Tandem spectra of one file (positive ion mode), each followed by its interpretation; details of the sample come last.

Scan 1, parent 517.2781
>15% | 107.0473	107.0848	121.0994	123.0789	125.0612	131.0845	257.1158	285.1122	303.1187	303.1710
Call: Ion formula probably C29H41O8+. It comes off at 7.3 min.
Assigned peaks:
  107.0848: C8H11+
  123.0789: C8H11O+
  131.0845: C10H11+
  257.1158: C16H17O3+
  285.1122: C17H17O4+

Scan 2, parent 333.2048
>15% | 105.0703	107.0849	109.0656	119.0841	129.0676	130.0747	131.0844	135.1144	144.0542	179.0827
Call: Likely formula C20H28O4 ([M+H]+, ion C20H29O4+). Some main peaks are unassigned, so the spectrum may be mixed. It comes off at 7.2 min.

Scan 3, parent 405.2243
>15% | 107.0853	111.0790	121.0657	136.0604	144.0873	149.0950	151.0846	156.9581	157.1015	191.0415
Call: By mass alone: 157.1015 C12H13+, 107.0853 C8H11+. It comes off at 7.7 min.

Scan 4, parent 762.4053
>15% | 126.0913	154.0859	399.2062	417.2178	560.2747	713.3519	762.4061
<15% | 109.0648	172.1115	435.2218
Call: By mass alone: 172.1115 C12H14N+. It comes off at 7.4 min.

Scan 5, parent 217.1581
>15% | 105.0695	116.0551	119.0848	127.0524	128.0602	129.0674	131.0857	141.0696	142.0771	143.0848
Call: Ion formula C15H21O+; adduct and structure open. A better scan would help confirm this. It comes off at 7.7 min.
Assigned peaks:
  105.0695: C8H9+
  119.0848: C9H11+
  131.0857: C10H11+
  143.0848: C11H11+

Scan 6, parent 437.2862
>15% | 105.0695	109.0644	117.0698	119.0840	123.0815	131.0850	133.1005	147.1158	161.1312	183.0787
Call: By mass alone: 131.0850 C10H11+, 117.0698 C9H9+, 105.0695 C8H9+. It comes off at 7.7 min.

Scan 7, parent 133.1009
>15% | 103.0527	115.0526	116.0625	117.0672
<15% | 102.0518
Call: Ion formula C10H13+; adduct and structure open. Some main peaks are unassigned, so the spectrum may be mixed. It comes off at 7.5 min.

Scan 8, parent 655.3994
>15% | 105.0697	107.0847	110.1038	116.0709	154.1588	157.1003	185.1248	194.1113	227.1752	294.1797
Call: By mass alone: 154.1588 C10H20N+, 116.0709 C5H10NO2+, 105.0697 C8H9+. It comes off at 7.4 min.

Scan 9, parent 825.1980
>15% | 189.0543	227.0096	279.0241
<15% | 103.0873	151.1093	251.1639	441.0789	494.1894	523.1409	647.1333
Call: By mass alone: 103.0873 C4H11N2O+. It comes off at 7.8 min.

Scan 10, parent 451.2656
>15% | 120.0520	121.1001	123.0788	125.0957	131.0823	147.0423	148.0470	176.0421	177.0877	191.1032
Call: No confident match or formula. It comes off at 7.5 min.

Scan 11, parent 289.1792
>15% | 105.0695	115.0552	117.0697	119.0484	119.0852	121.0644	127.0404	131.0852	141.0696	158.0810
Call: Ion formula probably C18H25O3+. It comes off at 7.2 min.
Assigned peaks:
  105.0695: C8H9+
  115.0552: C9H7+
  117.0697: C9H9+
  119.0484: C8H7O+
  119.0852: C9H11+
  121.0644: C8H9O+
  131.0852: C10H11+
  141.0696: C11H9+

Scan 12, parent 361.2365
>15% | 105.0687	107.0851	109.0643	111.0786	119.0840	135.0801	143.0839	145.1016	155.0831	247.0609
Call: Likely formula C22H32O4 ([M+H]+, ion C22H33O4+). It comes off at 7.3 min.
Candidates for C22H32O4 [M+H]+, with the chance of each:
  Iloprost, CC#CCC(C)C(O)C=CC1C(O)CC2CC(=CCCCC(=O)O)CC21 (0.14)
  something else (0.86)
Assigned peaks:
  105.0687: C8H9+
  107.0851: C8H11+
  109.0643: C7H9O+
  119.0840: C9H11+
  135.0801: C9H11O+
  143.0839: C11H11+
  145.1016: C11H13+

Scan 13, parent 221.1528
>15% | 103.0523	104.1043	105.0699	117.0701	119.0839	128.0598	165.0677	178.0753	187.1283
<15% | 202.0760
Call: Likely formula C14H20O2 ([M+H]+, ion C14H21O2+). It comes off at 7.3 min.
Candidates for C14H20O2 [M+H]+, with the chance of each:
  2-Phenylethyl hexanoate, CCCCCC(=O)OCCc1ccccc1 (0.29)
  something else (0.71)
Assigned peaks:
  105.0699: C8H9+
  117.0701: C9H9+
  119.0839: C9H11+

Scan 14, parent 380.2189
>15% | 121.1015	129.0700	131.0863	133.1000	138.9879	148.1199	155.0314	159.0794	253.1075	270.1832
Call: By mass alone: 129.0700 C10H9+. It comes off at 7.3 min.

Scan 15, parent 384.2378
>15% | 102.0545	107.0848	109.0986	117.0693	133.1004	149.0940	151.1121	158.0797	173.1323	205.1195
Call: Ion formula probably C20H34NO6+. It comes off at 7.7 min.
Assigned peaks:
  107.0848: C8H11+
  117.0693: C9H9+
  151.1121: C10H15O+
  158.0797: C7H12NO3+
  173.1323: C13H17+

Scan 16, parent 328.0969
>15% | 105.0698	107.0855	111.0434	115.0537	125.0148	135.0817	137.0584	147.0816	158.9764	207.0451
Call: By mass alone: 115.0537 C9H7+, 107.0855 C8H11+, 105.0698 C8H9+. It comes off at 7.8 min.

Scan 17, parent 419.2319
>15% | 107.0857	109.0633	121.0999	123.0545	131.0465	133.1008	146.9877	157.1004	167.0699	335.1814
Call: By mass alone: 157.1004 C12H13+, 107.0857 C8H11+. It comes off at 7.3 min.

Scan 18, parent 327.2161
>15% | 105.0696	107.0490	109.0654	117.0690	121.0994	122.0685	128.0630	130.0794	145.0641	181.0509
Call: Ion formula probably C18H31O5+. It comes off at 7.5 min.
Assigned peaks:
  105.0696: C8H9+
  107.0490: C7H7O+
  109.0654: C7H9O+
  117.0690: C9H9+
  145.0641: C10H9O+

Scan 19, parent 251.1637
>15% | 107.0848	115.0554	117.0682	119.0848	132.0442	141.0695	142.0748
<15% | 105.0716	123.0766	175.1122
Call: Likely formula C15H22O3 ([M+H]+, ion C15H23O3+). It comes off at 7.7 min.
Candidates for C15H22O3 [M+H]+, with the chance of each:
  CC(C)=C1CC2OC2(C)CCC2OC2(C)CC1=O (0.10)
  something else (0.90)
Assigned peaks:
  107.0848: C8H11+
  117.0682: C9H9+
  119.0848: C9H11+
  175.1122: C12H15O+

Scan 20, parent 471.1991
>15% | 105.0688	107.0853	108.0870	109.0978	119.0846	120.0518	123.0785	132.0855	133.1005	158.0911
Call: By mass alone: 107.0853 C8H11+. It comes off at 7.5 min.

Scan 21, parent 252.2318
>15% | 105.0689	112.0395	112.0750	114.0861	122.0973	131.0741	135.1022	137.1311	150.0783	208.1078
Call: Ranked ion formulas (unconfirmed): C16H30NO+ (score 0.77, explains 48%). Top candidate: [M+H]+ of C16H29NO. Under C16H30NO+: assigned ions: 137.1311 C10H17+, 122.0973 C8H12N+, 112.0750 C6H10NO+, 105.0689 C8H9+. It comes off at 7.3 min.

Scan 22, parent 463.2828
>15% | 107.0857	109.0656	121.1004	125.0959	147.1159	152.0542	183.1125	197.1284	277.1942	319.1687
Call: By mass alone: 109.0656 C7H9O+, 107.0857 C8H11+. It comes off at 7.7 min.

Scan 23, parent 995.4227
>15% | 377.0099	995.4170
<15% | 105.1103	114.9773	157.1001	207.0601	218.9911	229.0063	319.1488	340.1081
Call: [M+K]+ of C47H72O20; a weak lead is Betavulgaroside III, CC1(C)CCC2(C(=O)OC3OC(CO)C(O)C(O)C3O)CCC3(C)C(=CCC4C5(C)CCC(OC6OC(C(=O)O)C(O)C(OC(OCC(=O)O)C(O)C(=O)O)C6O)C(C)(C)C5CCC43C)C2C1 or something close to it. This ion alone may not settle the call. It comes off at 7.7 min.
Assigned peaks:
  157.1001: C12H13+
  995.4170: C47H72KO20+ (precursor)

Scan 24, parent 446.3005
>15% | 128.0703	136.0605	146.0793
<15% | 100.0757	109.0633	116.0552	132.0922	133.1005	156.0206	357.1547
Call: By mass alone: 146.0793 C6H12NO3+. It comes off at 7.6 min.

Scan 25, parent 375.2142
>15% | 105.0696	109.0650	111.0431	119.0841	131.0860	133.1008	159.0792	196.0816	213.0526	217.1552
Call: By mass alone: 131.0860 C10H11+, 105.0696 C8H9+. It comes off at 7.6 min.

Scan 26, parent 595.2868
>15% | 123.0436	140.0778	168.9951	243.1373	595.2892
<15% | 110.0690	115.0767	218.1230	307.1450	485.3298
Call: Ion formula probably C32H44NaO9+. This ion alone may not settle the call. It comes off at 7.6 min.
Assigned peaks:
  123.0436: C7H7O2+
  243.1373: C16H19O2+
  595.2892: C32H44NaO9+ (precursor)

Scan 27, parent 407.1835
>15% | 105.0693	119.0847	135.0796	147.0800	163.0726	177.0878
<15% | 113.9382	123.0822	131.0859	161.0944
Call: Ion formula probably C20H32KO6+. This ion alone may not settle the call. Some main peaks are unassigned, so the spectrum may be mixed. It comes off at 7.2 min.

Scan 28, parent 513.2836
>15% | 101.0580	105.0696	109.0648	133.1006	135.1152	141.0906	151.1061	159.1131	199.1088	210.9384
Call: By mass alone: 151.1061 C5H15N2O3+, 105.0696 C8H9+. It comes off at 7.7 min.

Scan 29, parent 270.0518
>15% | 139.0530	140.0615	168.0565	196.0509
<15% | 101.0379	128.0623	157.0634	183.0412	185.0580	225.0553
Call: Losses from the precursor: C2H2O3 to 196.0509. Ranked ion formulas (unconfirmed): C11H13NO5P+ (score 0.59, explains 91%). Top candidate: [M+H]+ of C11H12NO5P. Under C11H13NO5P+: peaks explained: 139.0530 C11H7+, 101.0379 C8H5+. It comes off at 7.5 min.

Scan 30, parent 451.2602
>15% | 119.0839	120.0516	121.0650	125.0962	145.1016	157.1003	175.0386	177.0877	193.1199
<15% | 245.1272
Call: By mass alone: 145.1016 C11H13+. Ranked ion formulas (unconfirmed): C27H35N2O4+ (score 0.15, explains 96%). It comes off at 7.5 min.

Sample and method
Organism or sample type: Oldenlandia diffusa
Instrument: 6545 Q-TOF LC/MS
Preparation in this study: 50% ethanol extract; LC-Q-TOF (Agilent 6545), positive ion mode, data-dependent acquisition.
Material: herbal medicine (traditional Chinese medicine) extract
Extract: 50% ethanol
Study: TCM BHSSC 50% EtOH extract Positive ion data
Repository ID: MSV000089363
